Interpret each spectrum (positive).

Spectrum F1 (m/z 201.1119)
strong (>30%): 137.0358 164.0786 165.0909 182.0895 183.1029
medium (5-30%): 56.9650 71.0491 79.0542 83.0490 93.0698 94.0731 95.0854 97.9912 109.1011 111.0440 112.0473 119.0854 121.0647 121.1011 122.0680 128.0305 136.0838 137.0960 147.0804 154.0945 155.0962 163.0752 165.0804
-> Ion formula probably C10H17O4+. Elutes at 1.3 min.

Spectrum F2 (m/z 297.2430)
strong (>30%): 67.0543 [C5H7+] 69.0700 [C5H9+] 71.0856 [C5H11+] 81.0699 [C6H9+] 83.0856 [C6H11+] 95.0855 [C7H11+] 97.1012 [C7H13+] 99.0805 [C6H11O+] 109.1012 [C8H13+] 125.0597 [C7H9O2+] 163.0753 233.0098 243.0130 252.0690 261.0237 261.2214 [C18H29O+] 279.0340 279.2319 [C18H31O2+]
medium (5-30%): 93.0698 [C7H9+] 107.0855 [C8H11+] 121.1013 [C9H13+] 123.1167 [C9H15+] 125.0962 [C8H13O+] 135.1169 [C10H15+] 147.1171 [C11H15+] 183.1381 [C11H19O2+] 205.0808 256.2632
-> Likely formula C18H32O3 ([M+H]+, ion C18H33O3+). Elutes at 1.4 min.

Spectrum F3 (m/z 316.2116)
strong (>30%): 216.1230 [C10H18NO4+] 316.2114 [C16H30NO5+ (precursor)]
medium (5-30%): 85.0648 [C5H9O+] 102.0913 [C5H12NO+] 115.0389 [C5H7O3+] 123.1168 [C9H15+] 159.0651 [C7H11O4+] 176.0917 [C7H14NO4+] 217.1264
weak (<5%): 84.0807 [C5H10N+]
-> [M+H]+ of C16H29NO5; best candidate, uncertain: COC(=O)CCC(=O)OCCN1C(C)(C)CC(O)CC1(C)C. Elutes at 1.4 min.
Structure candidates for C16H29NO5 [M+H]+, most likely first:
COC(=O)CCC(=O)OCCN1C(C)(C)CC(O)CC1(C)C (0.66)
C=C(CC(=O)OC)OOCCN1C(C)(C)CC(O)CC1(C)C (0.06)
COC(=O)CCC(=O)OCCN1C(C)(C)CCC(O)C1(C)C (0.03)
other (0.25)

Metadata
Organism or sample type: Alternaria
Acquired on: Q Exactive
Extract: ethyl acetate
Time: 3 weeks
Material: fungal culture extract
Method: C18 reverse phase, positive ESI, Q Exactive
Title: Chemical and Genetic Fungal Diversity
Tags: LCMS, ALTERNARIA
